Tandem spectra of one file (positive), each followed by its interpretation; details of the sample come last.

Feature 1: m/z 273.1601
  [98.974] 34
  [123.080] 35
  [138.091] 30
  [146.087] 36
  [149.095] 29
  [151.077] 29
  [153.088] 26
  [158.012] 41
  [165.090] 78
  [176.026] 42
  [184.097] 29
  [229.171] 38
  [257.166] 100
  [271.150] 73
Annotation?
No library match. No formula scored well. Losses from the precursor: CO2 to 229.171. Elutes at 3.5 min.

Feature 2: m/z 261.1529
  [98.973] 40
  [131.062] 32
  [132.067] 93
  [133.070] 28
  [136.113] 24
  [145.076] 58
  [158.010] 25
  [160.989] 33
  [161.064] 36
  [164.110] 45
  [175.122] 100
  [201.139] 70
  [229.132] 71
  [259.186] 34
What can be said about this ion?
Ion formula probably C13H22N2NaO2+. Another ion of the same compound would help confirm this. Elutes at 3.6 min.

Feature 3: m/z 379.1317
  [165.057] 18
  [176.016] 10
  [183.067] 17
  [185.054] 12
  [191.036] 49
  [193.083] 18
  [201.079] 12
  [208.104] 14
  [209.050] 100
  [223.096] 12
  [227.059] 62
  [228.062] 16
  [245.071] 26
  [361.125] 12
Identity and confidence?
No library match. Ranked ion formulas (unconfirmed): C18H23N2O5S+ (93% of fragment height). Losses from the precursor: H2O to 361.125. Elutes at 3.6 min.

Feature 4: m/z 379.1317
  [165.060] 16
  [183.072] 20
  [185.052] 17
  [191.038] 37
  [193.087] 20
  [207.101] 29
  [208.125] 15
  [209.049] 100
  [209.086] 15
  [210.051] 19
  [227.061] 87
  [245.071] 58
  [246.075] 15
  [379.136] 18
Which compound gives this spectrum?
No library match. Ranked ion formulas (unconfirmed): C18H23N2O5S+ (92% of fragment height). Elutes at 3.6 min.

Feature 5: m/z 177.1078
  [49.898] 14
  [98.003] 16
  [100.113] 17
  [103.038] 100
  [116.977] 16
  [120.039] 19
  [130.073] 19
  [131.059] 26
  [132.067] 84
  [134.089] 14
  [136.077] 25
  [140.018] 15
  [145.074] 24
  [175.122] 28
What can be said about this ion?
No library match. No formula scored well. Small ions: 103.038 C4H7O3+, 100.113 C6H14N+. Elutes at 3.7 min.

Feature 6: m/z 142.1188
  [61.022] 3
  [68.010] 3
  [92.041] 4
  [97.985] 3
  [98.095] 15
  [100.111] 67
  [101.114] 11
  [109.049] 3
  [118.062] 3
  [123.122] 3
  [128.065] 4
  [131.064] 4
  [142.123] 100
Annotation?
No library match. No formula scored well. Small ions: 100.111 C6H14N+, 98.095 C6H12N+. Elutes at 3.8 min.

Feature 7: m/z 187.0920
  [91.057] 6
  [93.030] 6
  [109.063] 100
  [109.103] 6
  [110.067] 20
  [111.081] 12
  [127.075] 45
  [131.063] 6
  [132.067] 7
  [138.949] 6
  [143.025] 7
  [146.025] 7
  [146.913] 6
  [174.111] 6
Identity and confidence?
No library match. No formula scored well. Small ions: 109.103 C8H13+. Elutes at 3.8 min.

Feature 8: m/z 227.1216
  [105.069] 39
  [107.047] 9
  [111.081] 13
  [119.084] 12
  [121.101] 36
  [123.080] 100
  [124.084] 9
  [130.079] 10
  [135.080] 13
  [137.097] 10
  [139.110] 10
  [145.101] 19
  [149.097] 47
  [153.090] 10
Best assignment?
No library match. Ranked ion formulas (unconfirmed): C11H19N2OS+ (82% of fragment height). Elutes at 4.1 min.

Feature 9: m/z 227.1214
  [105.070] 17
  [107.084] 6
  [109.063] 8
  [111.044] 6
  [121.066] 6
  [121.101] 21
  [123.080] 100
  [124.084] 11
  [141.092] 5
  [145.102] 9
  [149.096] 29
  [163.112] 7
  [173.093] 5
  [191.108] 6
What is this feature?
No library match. Ranked ion formulas (unconfirmed): C11H19N2OS+ (76% of fragment height). Elutes at 4.1 min.

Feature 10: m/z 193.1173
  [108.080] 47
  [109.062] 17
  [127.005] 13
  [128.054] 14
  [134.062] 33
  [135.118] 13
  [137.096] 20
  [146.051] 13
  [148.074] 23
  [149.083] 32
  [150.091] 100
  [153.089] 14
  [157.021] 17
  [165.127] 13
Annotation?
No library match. No formula scored well. Elutes at 4.2 min.

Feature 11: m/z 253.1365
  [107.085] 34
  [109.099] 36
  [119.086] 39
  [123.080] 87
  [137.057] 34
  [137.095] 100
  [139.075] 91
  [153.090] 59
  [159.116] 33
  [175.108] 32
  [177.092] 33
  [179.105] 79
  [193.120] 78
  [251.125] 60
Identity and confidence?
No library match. No formula scored well. Elutes at 4.2 min.

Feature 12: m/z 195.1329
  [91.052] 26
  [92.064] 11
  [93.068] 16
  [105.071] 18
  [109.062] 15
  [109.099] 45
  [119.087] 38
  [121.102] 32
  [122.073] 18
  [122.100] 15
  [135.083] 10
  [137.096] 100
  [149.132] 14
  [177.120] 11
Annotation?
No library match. No formula scored well. Elutes at 4.6 min.

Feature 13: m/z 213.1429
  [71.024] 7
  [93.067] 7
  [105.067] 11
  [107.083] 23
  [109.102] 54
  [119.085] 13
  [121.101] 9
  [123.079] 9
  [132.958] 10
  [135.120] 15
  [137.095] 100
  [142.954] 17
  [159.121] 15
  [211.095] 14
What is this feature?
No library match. No formula scored well. Small ions: 109.102 C8H13+. Elutes at 4.6 min.

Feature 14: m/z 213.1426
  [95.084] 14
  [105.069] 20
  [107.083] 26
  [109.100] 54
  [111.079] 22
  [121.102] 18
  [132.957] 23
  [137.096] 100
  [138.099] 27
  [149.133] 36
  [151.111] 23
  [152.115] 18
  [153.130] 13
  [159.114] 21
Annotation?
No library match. No formula scored well. Losses from the precursor: 3 H2O to 159.114. Small ions: 149.133 C11H17+, 121.102 C9H13+. Elutes at 4.6 min.

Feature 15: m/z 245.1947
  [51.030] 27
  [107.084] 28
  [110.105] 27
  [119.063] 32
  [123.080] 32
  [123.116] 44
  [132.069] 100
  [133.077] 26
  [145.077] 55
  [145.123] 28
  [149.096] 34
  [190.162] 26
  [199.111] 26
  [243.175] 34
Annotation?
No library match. No formula scored well. Elutes at 5.1 min.

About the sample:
Acquired on: impact
Study design: Marine sea surface water and sea spray aerosol samples were collected over a period of weeks in a mesocosm-type study (CAICE). Surface water was extracted on C18 or carbon (CARB) solid-phase filters and compared with aerosol samples by LC-MS.
Sample metadata: extract: aerosol headspace collection; material: sea spray aerosol; method: injection 10 uL
Title: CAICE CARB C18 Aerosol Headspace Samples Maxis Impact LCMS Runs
